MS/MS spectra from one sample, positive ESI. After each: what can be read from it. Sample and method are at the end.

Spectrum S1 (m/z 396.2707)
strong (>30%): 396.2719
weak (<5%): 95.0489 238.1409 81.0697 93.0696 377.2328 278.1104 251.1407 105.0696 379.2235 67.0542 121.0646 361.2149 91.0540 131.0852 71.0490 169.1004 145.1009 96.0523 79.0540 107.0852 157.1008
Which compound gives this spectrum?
Best ion formula, uncertain: C22H38NO5+. Confidence 0.76. Retention 248 s.
Peaks:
67.0542: C5H7+
71.0490: C4H7O+
79.0540: C6H7+
81.0697: C6H9+
91.0540: C7H7+
93.0696: C7H9+
95.0489: C6H7O+
105.0696: C8H9+
107.0852: C8H11+
121.0646: C8H9O+
131.0852: C10H11+
145.1009: C11H13+
157.1008: C12H13+
169.1004: C13H13+
396.2719: precursor

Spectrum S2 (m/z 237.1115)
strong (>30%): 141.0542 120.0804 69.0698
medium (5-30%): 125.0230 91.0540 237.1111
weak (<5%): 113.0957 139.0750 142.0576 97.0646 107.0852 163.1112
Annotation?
Small ions: 141.0542 C7H9O3+, 125.0230 C6H5O3+, 120.0804 C8H10N+, 91.0540 C7H7+, 69.0698 C5H9+. Commonly read as 120.0804 (phenylalanine immonium), though other structures fit. Retention 249 s.

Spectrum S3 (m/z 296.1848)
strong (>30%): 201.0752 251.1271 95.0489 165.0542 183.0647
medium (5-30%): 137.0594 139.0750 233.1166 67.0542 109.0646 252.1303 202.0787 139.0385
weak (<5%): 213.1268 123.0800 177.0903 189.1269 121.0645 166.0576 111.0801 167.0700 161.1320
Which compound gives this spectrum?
Likely formula C16H22O4 ([M+NH4]+, ion C16H26NO4+). Confidence 0.84. Retention 249 s.
Peaks:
67.0542: C5H7+
95.0489: C6H7O+
109.0646: C7H9O+
123.0800: C8H11O+
137.0594: C8H9O2+
139.0385: C7H7O3+
139.0750: C8H11O2+
165.0542: C9H9O3+
177.0903: C11H13O2+
183.0647: C9H11O4+
213.1268: C15H17O+
233.1166: C14H17O3+
251.1271: C14H19O4+

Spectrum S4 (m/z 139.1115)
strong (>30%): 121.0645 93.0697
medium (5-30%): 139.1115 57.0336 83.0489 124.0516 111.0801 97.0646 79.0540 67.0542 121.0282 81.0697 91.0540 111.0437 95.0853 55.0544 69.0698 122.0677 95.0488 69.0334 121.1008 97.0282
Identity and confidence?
Likely formula C9H14O ([M+H]+, ion C9H15O+). This scan alone may not settle the call. Confidence 0.84. Retention 250 s.
Peaks:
55.0544: C4H7+
57.0336: C3H5O+
67.0542: C5H7+
69.0334: C4H5O+
69.0698: C5H9+
79.0540: C6H7+
81.0697: C6H9+
83.0489: C5H7O+
91.0540: C7H7+
93.0697: C7H9+
95.0488: C6H7O+
95.0853: C7H11+
97.0646: C6H9O+
111.0801: C7H11O+
139.1115: precursor

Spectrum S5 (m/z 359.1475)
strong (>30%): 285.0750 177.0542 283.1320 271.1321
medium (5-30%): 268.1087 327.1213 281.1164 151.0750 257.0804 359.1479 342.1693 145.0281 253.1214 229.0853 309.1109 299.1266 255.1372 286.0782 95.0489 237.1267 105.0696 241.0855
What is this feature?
Likely formula C20H22O6 ([M+H]+, ion C20H23O6+). Confidence 0.85. Retention 251 s.
Peaks:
95.0489: C6H7O+
105.0696: C8H9+
145.0281: C9H5O2+
151.0750: C9H11O2+
177.0542: C10H9O3+
229.0853: C14H13O3+
237.1267: C17H17O+
241.0855: C15H13O3+
253.1214: C17H17O2+
255.1372: C17H19O2+
257.0804: C15H13O4+
268.1087: C17H16O3+•
271.1321: C17H19O3+
281.1164: C18H17O3+
283.1320: C18H19O3+
285.0750: C16H13O5+
299.1266: C18H19O4+
309.1109: C19H17O4+
327.1213: C19H19O5+
359.1479: precursor

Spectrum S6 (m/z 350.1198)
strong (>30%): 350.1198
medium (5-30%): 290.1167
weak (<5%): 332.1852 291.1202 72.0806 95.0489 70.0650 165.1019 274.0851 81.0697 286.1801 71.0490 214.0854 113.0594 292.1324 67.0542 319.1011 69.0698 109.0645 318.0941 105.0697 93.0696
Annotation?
Best ion formula, uncertain: C15H21NNaO7+. This ion alone may not settle the call. Retention 252 s.

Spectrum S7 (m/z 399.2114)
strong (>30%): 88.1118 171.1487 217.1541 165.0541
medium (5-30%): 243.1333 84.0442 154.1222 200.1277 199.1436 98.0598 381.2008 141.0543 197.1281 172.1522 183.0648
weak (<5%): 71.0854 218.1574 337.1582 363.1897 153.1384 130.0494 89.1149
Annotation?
Likely formula C19H30N2O7 ([M+H]+, ion C19H31N2O7+). Confidence 0.77. Retention 252 s.
Peaks:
71.0854: C5H11+
84.0442: C4H6NO+
88.1118: C5H14N+
98.0598: C5H8NO+
141.0543: C7H9O3+
154.1222: C9H16NO+
165.0541: C9H9O3+
171.1487: C9H19N2O+
183.0648: C9H11O4+
197.1281: C10H17N2O2+
199.1436: C10H19N2O2+
200.1277: C10H18NO3+
217.1541: C10H21N2O3+
243.1333: C11H19N2O4+
381.2008: C19H29N2O6+

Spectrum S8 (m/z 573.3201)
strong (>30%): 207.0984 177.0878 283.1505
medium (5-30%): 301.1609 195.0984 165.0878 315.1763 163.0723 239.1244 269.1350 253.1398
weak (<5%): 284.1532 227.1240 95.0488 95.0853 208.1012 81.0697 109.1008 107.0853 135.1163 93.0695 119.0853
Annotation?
Candidate ion formulas, none certain: C31H50NaO6S+, score 0.14. Retention 253 s.

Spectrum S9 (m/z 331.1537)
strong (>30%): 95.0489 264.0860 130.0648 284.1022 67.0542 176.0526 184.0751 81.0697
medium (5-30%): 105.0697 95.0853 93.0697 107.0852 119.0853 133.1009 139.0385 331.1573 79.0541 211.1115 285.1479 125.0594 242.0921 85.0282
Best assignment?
Neutral losses: CH2O2 to 285.1479. Small ions: 139.0385 C7H7O3+, 133.1009 C10H13+, 130.0648 C9H8N+, 125.0594 C7H9O2+, 119.0853 C9H11+, 107.0852 C8H11+, 105.0697 C8H9+, 95.0853 C7H11+, 95.0489 C6H7O+, 93.0697 C7H9+, 85.0282 C4H5O2+, 81.0697 C6H9+, 79.0541 C6H7+, 67.0542 C5H7+. Commonly read as 130.0648 (indole methylene), though other structures fit. Retention 253 s.

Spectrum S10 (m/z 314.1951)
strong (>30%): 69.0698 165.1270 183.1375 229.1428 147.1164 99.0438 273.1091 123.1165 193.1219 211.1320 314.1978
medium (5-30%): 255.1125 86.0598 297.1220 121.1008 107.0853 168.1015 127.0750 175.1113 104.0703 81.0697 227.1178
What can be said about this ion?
Best ion formula, uncertain: C16H28NO5+. This scan alone may not settle the call. Confidence 0.77. Retention 254 s.
Peaks:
69.0698: C5H9+
81.0697: C6H9+
86.0598: C4H8NO+
99.0438: C5H7O2+
104.0703: C4H10NO2+
107.0853: C8H11+
123.1165: C9H15+
127.0750: C7H11O2+
147.1164: C11H15+
165.1270: C11H17O+
168.1015: C9H14NO2+
183.1375: C11H19O2+
193.1219: C12H17O2+
211.1320: C12H19O3+
229.1428: C12H21O4+
314.1978: precursor

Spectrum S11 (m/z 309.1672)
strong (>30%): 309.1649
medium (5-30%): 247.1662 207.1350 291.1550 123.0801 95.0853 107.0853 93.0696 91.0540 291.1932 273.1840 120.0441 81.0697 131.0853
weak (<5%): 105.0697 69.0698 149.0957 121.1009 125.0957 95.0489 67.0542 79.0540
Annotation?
Small ions: 131.0853 C10H11+, 125.0957 C8H13O+, 123.0801 C8H11O+, 107.0853 C8H11+, 105.0697 C8H9+, 95.0853 C7H11+, 95.0489 C6H7O+, 93.0696 C7H9+, 91.0540 C7H7+, 81.0697 C6H9+, 79.0540 C6H7+, 69.0698 C5H9+, 67.0542 C5H7+. Commonly read as 91.0540 (benzyl or tropylium), though other structures fit. Retention 255 s.

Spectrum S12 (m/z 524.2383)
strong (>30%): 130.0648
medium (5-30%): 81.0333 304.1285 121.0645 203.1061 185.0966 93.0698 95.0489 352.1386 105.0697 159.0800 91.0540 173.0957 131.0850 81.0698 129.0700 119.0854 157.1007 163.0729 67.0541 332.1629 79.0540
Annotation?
Small ions: 157.1007 C12H13+, 131.0850 C10H11+, 130.0648 C9H8N+, 129.0700 C10H9+, 121.0645 C8H9O+, 119.0854 C9H11+, 105.0697 C8H9+, 95.0489 C6H7O+, 93.0698 C7H9+, 91.0540 C7H7+, 81.0698 C6H9+, 81.0333 C5H5O+, 79.0540 C6H7+, 67.0541 C5H7+. Commonly read as 130.0648 (indole methylene), though other structures fit. Candidate ion formulas, none certain: C28H34N3O7+, score 0.09. Retention 255 s.

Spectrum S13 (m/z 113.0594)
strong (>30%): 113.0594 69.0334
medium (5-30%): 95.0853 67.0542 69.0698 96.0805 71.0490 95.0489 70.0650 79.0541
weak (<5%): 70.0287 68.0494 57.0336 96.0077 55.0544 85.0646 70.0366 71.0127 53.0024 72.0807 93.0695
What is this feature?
Best ion formula, uncertain: C6H9O2+. Confidence 0.89. Retention 255 s.
Peaks:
55.0544: C4H7+
57.0336: C3H5O+
67.0542: C5H7+
69.0334: C4H5O+
69.0698: C5H9+
71.0490: C4H7O+
95.0489: C6H7O+
113.0594: precursor

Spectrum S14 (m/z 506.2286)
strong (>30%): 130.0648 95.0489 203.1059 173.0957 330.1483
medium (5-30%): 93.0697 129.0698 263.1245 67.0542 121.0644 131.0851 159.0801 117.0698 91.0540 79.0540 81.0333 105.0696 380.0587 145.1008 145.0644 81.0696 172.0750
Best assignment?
Small ions: 145.1008 C11H13+, 131.0851 C10H11+, 130.0648 C9H8N+, 129.0698 C10H9+, 121.0644 C8H9O+, 117.0698 C9H9+, 105.0696 C8H9+, 95.0489 C6H7O+, 93.0697 C7H9+, 91.0540 C7H7+, 81.0696 C6H9+, 81.0333 C5H5O+, 79.0540 C6H7+, 67.0542 C5H7+. Commonly read as 130.0648 (indole methylene), 91.0540 (benzyl or tropylium), though other structures fit. Retention 256 s.

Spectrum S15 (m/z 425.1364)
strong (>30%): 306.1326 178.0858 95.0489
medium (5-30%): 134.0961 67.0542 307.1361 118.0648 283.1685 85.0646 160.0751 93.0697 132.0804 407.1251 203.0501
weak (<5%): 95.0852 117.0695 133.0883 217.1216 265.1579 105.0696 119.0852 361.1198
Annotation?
Likely formula C19H24N2O7S ([M+H]+, ion C19H25N2O7S+). Confidence 0.83. Retention 257 s.
Peaks:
67.0542: C5H7+
85.0646: C5H9O+
93.0697: C7H9+
95.0489: C6H7O+
95.0852: C7H11+
105.0696: C8H9+
117.0695: C9H9+
118.0648: C8H8N+
119.0852: C9H11+
132.0804: C9H10N+
134.0961: C9H12N+
160.0751: C10H10NO+
178.0858: C10H12NO2+
217.1216: C14H17O2+
306.1326: C16H20NO5+
407.1251: C19H23N2O6S+

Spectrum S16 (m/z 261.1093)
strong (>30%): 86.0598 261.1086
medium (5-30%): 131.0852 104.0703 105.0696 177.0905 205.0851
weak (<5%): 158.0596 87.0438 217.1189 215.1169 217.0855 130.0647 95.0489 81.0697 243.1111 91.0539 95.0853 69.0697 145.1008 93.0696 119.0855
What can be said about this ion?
Best ion formula, uncertain: C13H18NaO4+. This ion alone may not settle the call. Retention 258 s.

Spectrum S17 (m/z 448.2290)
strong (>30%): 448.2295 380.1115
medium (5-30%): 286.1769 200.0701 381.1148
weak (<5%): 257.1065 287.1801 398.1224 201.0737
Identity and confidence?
Best ion formula, uncertain: C22H35NNaO7+. This scan alone may not settle the call. Retention 260 s.

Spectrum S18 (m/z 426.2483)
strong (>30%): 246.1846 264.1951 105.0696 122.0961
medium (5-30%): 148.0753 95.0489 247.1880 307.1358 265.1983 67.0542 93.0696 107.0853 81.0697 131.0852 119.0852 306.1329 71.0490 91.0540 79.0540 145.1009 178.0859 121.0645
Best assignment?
Neutral losses: C6H10O5 to 264.1951, C6H12O6 to 246.1846. Small ions: 145.1009 C11H13+, 131.0852 C10H11+, 122.0961 C8H12N+, 121.0645 C8H9O+, 119.0852 C9H11+, 107.0853 C8H11+, 105.0696 C8H9+, 95.0489 C6H7O+, 93.0696 C7H9+, 91.0540 C7H7+, 81.0697 C6H9+, 79.0540 C6H7+, 71.0490 C4H7O+, 67.0542 C5H7+. Candidate ion formulas, none certain: C22H36NO7+, score 0.28. Retention 261 s.

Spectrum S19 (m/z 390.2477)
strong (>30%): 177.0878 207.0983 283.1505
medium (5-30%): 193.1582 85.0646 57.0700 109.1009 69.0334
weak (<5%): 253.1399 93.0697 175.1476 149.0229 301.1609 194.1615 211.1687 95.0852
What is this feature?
Best ion formula, uncertain: C19H36NO7+. The call may need more than this one scan. Some main peaks are unassigned, so the spectrum may be mixed. Retention 261 s.

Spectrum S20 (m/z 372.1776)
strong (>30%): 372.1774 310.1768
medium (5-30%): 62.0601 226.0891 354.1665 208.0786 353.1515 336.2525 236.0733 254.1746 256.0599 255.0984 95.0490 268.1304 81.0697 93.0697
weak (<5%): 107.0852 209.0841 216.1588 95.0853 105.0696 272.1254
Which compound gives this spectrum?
Likely formula C19H27NO5 ([M+Na]+, ion C19H27NNaO5+). Confidence 0.78. Retention 262 s.
Peaks:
62.0601: C2H8NO+
81.0697: C6H9+
93.0697: C7H9+
95.0490: C6H7O+
95.0853: C7H11+
105.0696: C8H9+
107.0852: C8H11+
216.1588: C11H22NO3+
254.1746: C14H24NO3+
255.0984: C14H16NaO3+
268.1304: C15H19NNaO2+
272.1254: C14H19NNaO3+
310.1768: C18H25NNaO2+
354.1665: C19H25NNaO4+
372.1774: precursor

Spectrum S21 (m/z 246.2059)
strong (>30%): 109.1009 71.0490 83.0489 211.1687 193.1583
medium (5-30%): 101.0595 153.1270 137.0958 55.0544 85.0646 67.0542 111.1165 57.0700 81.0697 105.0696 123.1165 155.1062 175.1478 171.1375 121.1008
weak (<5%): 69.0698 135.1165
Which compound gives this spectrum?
Likely formula C13H24O3 ([M+NH4]+, ion C13H28NO3+). Confidence 0.85. Retention 263 s.
Peaks:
55.0544: C4H7+
57.0700: C4H9+
67.0542: C5H7+
69.0698: C5H9+
71.0490: C4H7O+
81.0697: C6H9+
83.0489: C5H7O+
85.0646: C5H9O+
101.0595: C5H9O2+
105.0696: C8H9+
109.1009: C8H13+
111.1165: C8H15+
123.1165: C9H15+
135.1165: C10H15+
153.1270: C10H17O+
171.1375: C10H19O2+
175.1478: C13H19+
193.1583: C13H21O+
211.1687: C13H23O2+

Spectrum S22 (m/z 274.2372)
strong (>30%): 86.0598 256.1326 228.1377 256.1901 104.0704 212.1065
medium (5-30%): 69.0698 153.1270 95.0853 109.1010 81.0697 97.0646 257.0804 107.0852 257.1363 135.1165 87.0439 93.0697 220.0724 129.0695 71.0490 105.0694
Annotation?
Small ions: 104.0704 C4H10NO2+, 87.0439 C4H7O2+, 86.0598 C4H8NO+, 71.0490 C4H7O+, 69.0698 C5H9+. Retention 263 s.

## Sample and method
Source: Alternaria
Acquired on: Q Exactive
This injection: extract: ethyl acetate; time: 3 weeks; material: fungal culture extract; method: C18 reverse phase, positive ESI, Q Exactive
Study: Chemical and Genetic Fungal Diversity
Keywords: LCMS, ALTERNARIA
MassIVE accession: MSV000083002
